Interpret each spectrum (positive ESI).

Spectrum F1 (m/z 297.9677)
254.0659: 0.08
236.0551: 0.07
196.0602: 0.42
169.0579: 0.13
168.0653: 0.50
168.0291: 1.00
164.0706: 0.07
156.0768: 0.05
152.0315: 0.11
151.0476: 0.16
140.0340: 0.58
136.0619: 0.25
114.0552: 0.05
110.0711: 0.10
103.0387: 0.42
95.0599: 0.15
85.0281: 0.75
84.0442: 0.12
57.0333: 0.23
By mass alone: 95.0599 C5H7N2+, 85.0281 C4H5O2+, 84.0442 C4H6NO+, 57.0333 C3H5O+. tR 48 s.

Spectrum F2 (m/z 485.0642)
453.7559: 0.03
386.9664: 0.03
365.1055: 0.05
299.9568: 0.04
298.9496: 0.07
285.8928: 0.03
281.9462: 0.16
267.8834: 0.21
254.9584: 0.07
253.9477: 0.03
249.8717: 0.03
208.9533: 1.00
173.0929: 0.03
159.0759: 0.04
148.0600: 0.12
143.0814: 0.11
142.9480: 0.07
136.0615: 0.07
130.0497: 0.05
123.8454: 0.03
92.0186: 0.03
Likely inorganic or metal-containing ion. tR 49 s.

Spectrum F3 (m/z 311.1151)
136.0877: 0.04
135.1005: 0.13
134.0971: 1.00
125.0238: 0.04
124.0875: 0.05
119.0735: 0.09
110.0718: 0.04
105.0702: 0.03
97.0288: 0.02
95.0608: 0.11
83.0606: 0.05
By mass alone: 95.0608 C5H7N2+, 83.0606 C4H7N2+. tR 72 s.

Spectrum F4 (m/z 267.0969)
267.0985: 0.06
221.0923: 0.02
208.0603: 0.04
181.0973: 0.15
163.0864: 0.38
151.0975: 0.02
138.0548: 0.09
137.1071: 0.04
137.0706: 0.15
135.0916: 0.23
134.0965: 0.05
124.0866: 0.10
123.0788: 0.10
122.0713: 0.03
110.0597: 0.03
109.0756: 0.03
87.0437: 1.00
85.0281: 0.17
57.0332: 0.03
Tentative composition C12H15N2O5+. Another ion of the same compound would help confirm this. tR 77 s.
Peak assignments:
85.0281 C4H5O2+
87.0437 C4H7O2+
134.0965 C9H12N+
135.0916 C8H11N2+
137.0706 C7H9N2O+
137.1071 C8H13N2+
138.0548 C7H8NO2+
163.0864 C9H11N2O+
181.0973 C9H13N2O2+ loss of C3H2O3
267.0985 C12H15N2O5+ precursor

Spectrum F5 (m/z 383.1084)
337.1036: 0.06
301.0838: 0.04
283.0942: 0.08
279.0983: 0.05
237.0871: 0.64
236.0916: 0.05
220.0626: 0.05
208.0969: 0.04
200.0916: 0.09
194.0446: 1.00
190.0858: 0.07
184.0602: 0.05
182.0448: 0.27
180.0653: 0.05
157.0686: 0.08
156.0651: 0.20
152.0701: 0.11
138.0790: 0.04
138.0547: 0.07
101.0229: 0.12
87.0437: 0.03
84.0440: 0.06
Tentative composition C16H19N2O9+. Another ion of the same compound would help confirm this. tR 81 s.
Peak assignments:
84.0440 C4H6NO+
101.0229 C4H5O3+
138.0547 C7H8NO2+
152.0701 C8H10NO2+
156.0651 C7H10NO3+
180.0653 C9H10NO3+
182.0448 C8H8NO4+
184.0602 C8H10NO4+
190.0858 C11H12NO2+
194.0446 C9H8NO4+
200.0916 C9H14NO4+
208.0969 C11H14NO3+
236.0916 C12H14NO4+
237.0871 C11H13N2O4+

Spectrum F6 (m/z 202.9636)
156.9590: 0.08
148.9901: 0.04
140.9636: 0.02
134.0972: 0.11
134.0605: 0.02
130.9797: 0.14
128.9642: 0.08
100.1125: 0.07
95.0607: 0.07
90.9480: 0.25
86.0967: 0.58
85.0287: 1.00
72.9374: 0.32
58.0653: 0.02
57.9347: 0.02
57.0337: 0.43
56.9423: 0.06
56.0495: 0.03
Unassigned. tR 87 s.

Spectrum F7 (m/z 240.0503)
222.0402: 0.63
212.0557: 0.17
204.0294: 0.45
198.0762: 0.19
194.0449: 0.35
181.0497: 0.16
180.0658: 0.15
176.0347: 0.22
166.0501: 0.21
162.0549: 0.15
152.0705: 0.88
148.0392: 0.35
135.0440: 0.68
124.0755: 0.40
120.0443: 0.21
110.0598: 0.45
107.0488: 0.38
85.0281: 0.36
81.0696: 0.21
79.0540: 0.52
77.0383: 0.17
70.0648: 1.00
Composition C10H10NO6+; not identified further. tR 90 s.
Peak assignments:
77.0383 C6H5+
79.0540 C6H7+
85.0281 C4H5O2+
107.0488 C7H7O+
110.0598 C6H8NO+
120.0443 C7H6NO+
124.0755 C7H10NO+
135.0440 C8H7O2+
148.0392 C8H6NO2+ loss of C2H4O4
152.0705 C8H10NO2+ loss of C2O4
162.0549 C9H8NO2+ loss of CH2O4
166.0501 C8H8NO3+ loss of C2H2O3
176.0347 C9H6NO3+ loss of CH2O2 + H2O
181.0497 C9H9O4+ loss of CHNO2
194.0449 C9H8NO4+ loss of CH2O2
204.0294 C10H6NO4+ loss of 2 H2O
212.0557 C9H10NO5+ loss of CO

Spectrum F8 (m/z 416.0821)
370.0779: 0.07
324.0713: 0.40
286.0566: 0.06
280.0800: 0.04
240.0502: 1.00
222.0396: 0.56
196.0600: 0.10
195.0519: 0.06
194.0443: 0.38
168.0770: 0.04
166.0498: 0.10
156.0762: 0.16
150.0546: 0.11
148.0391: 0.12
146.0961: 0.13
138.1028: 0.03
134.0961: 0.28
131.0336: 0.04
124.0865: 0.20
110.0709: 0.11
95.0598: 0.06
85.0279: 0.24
Ion C16H18NO12+, likely [M+H]+ of C16H17NO12; structure open. tR 90 s.
Peak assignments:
85.0279 C4H5O2+
134.0961 C9H12N+
146.0961 C10H12N+
148.0391 C8H6NO2+
150.0546 C8H8NO2+
166.0498 C8H8NO3+
194.0443 C9H8NO4+
196.0600 C9H10NO4+
222.0396 C10H8NO5+
240.0502 C10H10NO6+
280.0800 C13H14NO6+
324.0713 C14H14NO8+ loss of C2H4O4

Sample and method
Organism: Amycolatopsis japonicum
MS platform: Orbitrap ID-X
Preparation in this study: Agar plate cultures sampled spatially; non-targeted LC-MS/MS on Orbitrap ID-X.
Sample metadata: setting: agar plate; genotype: EDDS gene deletion mutant
Project: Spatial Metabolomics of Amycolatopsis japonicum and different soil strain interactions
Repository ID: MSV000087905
